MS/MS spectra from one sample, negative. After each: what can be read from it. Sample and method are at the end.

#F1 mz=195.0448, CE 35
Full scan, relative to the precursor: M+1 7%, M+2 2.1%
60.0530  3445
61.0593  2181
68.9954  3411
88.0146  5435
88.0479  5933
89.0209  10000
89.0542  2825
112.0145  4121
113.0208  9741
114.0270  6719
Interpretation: No formula scored well. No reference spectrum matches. Retention 576 s.

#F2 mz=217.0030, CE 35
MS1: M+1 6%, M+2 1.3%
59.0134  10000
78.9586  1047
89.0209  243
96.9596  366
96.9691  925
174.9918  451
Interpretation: Likely inorganic or metal-containing ion. A better scan would help confirm this. (p = 0.78). Retention 576 s.

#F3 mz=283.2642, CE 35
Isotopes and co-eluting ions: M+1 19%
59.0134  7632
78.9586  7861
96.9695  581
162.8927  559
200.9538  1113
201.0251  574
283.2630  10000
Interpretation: The ion is C18H35O2-. Retention 576 s.

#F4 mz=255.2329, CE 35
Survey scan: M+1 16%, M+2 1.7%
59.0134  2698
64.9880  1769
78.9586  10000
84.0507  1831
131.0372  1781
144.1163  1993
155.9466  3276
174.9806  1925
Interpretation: Ion formula probably C16H31O2-. Much of the strong signal is not assigned to this ion. Retention 576 s.

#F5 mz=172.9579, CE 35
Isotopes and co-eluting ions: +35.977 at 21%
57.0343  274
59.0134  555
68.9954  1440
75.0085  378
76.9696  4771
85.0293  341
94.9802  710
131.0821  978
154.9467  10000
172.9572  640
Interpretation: Likely inorganic or metal-containing ion. (p = 0.80). Retention 577 s.

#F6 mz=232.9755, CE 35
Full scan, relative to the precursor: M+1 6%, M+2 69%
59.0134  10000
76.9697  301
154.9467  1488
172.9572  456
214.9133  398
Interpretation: Low-mass fragments fit 59.0134 C2H3O2-. Candidate ion formulas, none certain: C7H5O7S- 0.50. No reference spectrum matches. Retention 577 s.

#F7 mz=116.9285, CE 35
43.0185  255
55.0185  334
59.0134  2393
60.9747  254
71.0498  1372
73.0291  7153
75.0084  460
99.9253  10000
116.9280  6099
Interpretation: No formula scored well. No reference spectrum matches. The spectrum may be mixed. Retention 578 s.

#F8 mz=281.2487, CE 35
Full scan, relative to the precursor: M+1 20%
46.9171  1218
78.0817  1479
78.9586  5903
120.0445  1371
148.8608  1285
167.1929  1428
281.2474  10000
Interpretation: Ion formula probably C18H33O2-. Much of the strong signal is not assigned to this ion. Retention 579 s.

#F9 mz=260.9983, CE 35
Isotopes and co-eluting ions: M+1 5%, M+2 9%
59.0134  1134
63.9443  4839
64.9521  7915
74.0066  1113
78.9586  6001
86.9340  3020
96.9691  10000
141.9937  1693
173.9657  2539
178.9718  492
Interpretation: The ion is C6H10N2NaO4S2-. Class: Carboxylic acids and derivatives. Another ion of the same compound would help confirm this. (p = 0.98). Retention 579 s.
Peak formulas, by exact mass: m/z 173.9657 C3H5NNaO2S2- (loss of C3H5NO2); m/z 141.9937 C3H5NNaO2S-; m/z 86.9340 NaS2-; m/z 74.0066 C2H4NS-; m/z 64.9521 HS2-; m/z 59.0134 C2H3O2-

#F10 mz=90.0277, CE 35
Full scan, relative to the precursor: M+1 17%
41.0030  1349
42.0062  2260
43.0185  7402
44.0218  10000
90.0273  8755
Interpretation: The ion is C3H5O3-. The selected precursor is its M+1 isotope peak. Retention 580 s.

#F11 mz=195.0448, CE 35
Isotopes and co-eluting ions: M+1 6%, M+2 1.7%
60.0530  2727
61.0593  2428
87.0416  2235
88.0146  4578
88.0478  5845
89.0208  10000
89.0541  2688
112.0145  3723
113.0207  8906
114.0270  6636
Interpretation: No formula scored well. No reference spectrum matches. Retention 580 s.

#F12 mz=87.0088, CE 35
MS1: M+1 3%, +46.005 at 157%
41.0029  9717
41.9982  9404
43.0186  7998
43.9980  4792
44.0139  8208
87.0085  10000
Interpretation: The ion is C3H3O3-. Retention 580 s.

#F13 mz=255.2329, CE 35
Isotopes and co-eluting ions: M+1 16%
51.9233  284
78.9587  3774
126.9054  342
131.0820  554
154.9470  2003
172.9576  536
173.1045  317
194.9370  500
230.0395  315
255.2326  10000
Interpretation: Ion formula probably C16H31O2-. Retention 581 s.

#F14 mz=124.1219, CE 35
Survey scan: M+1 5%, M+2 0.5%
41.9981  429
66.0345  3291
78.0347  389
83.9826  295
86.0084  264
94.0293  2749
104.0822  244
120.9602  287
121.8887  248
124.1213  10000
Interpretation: No formula scored well. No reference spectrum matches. Retention 581 s.

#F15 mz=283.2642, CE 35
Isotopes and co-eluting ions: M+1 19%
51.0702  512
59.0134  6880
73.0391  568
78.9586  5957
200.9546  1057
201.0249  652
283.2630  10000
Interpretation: The ion is C18H35O2-. Retention 581 s.

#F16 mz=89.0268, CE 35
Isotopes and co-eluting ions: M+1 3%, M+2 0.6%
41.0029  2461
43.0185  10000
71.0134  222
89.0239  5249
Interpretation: No formula scored well. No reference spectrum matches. Retention 581 s.

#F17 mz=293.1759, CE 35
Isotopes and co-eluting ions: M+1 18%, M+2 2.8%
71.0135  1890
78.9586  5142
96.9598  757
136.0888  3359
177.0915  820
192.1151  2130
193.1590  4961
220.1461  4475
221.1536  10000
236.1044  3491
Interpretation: [M-H]- of C17H26O4; probably CC(C)(C)C1=CC(O)(CCC(=O)O)C=C(C(C)(C)C)C1=O or a near isomer. Class: Prenol lipids. (p = 0.80). Retention 582 s.
Peak formulas, by exact mass: m/z 236.1044 C13H16O4-•; m/z 221.1536 C14H21O2- (loss of C3H4O2); m/z 220.1461 C14H20O2-•; m/z 193.1590 C13H21O-; m/z 192.1151 C12H16O2-•; m/z 177.0915 C11H13O2-; m/z 136.0888 C9H12O-•; m/z 71.0135 C3H3O2-
Possible structures for C17H26O4 [M-H]- (probability): 43% CC(C)(C)C1=CC(O)(CCC(=O)O)C=C(C(C)(C)C)C1=O; 57% something else

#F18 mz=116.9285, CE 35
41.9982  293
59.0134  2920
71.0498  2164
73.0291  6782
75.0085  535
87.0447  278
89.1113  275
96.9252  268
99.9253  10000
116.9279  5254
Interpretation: No formula scored well. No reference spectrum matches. The spectrum may be mixed. Retention 582 s.

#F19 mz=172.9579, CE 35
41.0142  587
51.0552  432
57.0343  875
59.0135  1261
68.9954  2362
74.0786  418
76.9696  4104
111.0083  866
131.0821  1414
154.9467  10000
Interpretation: Likely inorganic or metal-containing ion. (p = 0.80). Retention 582 s.

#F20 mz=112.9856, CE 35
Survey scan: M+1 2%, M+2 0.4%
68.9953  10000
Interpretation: [M-H]- of C2HF3O2, probably Trifluoroacetic acid, O=C(O)C(F)(F)F. Class: Carboxylic acids and derivatives. (p = 0.76). Retention 583 s.
Peak formulas, by exact mass: m/z 68.9953 CF3- (loss of CO2)
Possible structures for C2HF3O2 [M-H]- (probability): 76% Trifluoroacetic acid, O=C(O)C(F)(F)F; 24% something else

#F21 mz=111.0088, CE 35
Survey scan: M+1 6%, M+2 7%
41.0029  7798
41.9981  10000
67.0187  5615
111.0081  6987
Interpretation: The ion is C5H3O3-. Possibly formed in the source. (p = 1.00). Retention 583 s.
Peak formulas, by exact mass: m/z 111.0081 C5H3O3- precursor; m/z 67.0187 C4H3O- (loss of CO2); m/z 41.0029 C2HO- (loss of C3H2O2)

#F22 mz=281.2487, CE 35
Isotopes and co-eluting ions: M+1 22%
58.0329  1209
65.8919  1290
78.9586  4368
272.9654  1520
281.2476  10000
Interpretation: Ion formula probably C18H33O2-. Retention 583 s.

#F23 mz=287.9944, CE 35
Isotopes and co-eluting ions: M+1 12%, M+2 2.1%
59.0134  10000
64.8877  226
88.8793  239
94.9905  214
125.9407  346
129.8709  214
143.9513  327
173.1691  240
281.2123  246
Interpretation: Low-mass fragments fit 59.0134 C2H3O2-. Candidate ion formulas, none certain: C8H8N3O5P2- 0.28. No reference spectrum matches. Retention 583 s.

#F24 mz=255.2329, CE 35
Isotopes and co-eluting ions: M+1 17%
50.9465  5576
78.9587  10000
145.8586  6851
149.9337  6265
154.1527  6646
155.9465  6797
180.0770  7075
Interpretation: Ion formula probably C16H31O2-. Much of the strong signal is not assigned to this ion. Retention 584 s.

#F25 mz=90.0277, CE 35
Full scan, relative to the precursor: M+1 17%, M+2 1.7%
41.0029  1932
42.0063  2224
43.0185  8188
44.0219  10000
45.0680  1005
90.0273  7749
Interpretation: The ion is C3H5O3-. The selected precursor is its M+1 isotope peak. Retention 584 s.

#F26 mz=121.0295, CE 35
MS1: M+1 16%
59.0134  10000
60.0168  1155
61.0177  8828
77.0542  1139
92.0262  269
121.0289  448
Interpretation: Likely formula C7H6O2 ([M-H]-, ion C7H5O2-). Much of the strong signal is not assigned to this ion. Retention 585 s.

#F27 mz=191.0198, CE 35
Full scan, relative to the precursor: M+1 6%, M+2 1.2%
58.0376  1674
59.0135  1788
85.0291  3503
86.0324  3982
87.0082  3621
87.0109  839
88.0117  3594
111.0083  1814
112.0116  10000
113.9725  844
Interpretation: The ion is C6H7O7-. Much of the strong signal is not assigned to this ion. Retention 585 s.

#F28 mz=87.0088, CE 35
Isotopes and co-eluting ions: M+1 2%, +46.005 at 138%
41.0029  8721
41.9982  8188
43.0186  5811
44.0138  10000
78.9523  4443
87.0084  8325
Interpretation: The ion is C3H3O3-. Possibly formed in the source. Retention 585 s.

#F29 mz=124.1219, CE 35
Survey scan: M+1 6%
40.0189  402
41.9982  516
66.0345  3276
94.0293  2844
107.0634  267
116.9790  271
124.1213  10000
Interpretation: No formula scored well. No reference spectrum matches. Retention 586 s.

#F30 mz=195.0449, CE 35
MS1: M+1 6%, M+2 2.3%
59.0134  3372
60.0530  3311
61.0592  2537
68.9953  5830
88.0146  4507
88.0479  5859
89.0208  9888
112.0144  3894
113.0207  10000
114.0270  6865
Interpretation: Low-mass fragments fit 59.0134 C2H3O2-. No formula scored well. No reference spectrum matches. Retention 586 s.

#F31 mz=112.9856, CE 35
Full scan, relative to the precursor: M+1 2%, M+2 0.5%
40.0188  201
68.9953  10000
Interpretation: [M-H]- of C2HF3O2, probably Trifluoroacetic acid, O=C(O)C(F)(F)F. Class: Carboxylic acids and derivatives. (p = 0.76). Retention 587 s.
Peak formulas, by exact mass: m/z 68.9953 CF3- (loss of CO2)
Possible structures for C2HF3O2 [M-H]- (probability): 76% Trifluoroacetic acid, O=C(O)C(F)(F)F; 24% something else

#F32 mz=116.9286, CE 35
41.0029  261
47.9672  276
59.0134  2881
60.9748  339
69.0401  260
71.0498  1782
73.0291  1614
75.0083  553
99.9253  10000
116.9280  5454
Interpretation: No formula scored well. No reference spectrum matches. Retention 588 s.

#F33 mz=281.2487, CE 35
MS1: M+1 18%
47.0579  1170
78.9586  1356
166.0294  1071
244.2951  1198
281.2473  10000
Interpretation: The ion is C18H33O2-. Retention 588 s.

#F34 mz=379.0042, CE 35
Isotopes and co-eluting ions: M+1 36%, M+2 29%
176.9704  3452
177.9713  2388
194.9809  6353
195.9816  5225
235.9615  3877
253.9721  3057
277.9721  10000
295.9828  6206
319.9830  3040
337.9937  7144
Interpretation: Likely inorganic or metal-containing ion. (p = 0.80). Retention 588 s.

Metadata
Organism: Homo sapiens
MS platform: Thermo Orbitrap Fusion Lumos Tribrid
Preparation in this study: Bone marrow serum, untargeted LC-MS on Orbitrap Fusion Lumos, HILIC and reversed-phase columns, positive and negative ionisation.
Material: bone marrow serum
Time: day 28 after CAR T infusion
Treatment: CD19 CAR T cell therapy
Method: HILIC negative
Clinical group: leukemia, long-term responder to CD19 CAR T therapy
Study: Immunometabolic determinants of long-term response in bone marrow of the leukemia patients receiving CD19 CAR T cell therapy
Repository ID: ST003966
